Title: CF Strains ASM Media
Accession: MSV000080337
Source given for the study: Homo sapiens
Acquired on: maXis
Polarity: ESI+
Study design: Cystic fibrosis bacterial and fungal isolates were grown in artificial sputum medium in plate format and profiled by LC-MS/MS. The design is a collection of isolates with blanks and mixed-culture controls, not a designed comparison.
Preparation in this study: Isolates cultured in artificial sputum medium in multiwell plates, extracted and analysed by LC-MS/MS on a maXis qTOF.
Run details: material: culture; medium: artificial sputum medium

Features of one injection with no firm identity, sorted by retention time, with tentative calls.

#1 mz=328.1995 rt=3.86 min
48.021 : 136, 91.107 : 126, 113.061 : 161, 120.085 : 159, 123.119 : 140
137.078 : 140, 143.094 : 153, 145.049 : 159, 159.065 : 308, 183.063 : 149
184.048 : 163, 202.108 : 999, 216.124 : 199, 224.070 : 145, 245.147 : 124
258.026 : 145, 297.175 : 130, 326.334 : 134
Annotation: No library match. No confident formula. Fragments with one fitting formula: 113.061 C6H9O2+.

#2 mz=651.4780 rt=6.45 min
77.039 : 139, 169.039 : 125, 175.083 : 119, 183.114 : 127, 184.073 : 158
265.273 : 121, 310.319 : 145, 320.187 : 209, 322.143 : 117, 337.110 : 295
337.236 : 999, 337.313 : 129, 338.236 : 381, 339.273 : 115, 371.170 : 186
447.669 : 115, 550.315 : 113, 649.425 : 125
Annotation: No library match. No confident formula. Fragments with one fitting formula: 77.039 C6H5+.

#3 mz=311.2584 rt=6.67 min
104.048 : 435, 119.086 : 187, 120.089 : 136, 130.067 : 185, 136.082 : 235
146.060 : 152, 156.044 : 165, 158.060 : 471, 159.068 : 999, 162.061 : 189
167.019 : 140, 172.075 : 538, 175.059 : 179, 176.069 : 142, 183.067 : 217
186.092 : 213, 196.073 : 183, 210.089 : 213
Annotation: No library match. No confident formula.

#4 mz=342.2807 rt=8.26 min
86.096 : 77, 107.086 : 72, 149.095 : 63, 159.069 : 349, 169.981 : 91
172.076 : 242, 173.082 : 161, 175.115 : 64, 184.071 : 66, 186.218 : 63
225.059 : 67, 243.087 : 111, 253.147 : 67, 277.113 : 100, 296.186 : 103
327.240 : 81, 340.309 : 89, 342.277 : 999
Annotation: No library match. Formula candidates: C23H36NO+ (41% of fragment height). Top candidate: [M+H]+ of C23H35NO. Assuming C23H36NO+: assigned ions: 172.076 C11H10NO+, 149.095 C10H13O+, 107.086 C8H11+, 86.096 C5H12N+.

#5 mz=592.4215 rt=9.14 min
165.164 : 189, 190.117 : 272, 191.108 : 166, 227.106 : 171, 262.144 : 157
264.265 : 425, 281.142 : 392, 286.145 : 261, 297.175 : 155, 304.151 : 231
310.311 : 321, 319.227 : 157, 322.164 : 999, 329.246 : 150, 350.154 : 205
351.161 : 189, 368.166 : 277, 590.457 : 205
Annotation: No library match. No confident formula. Fragments with one fitting formula: 165.164 C12H21+.
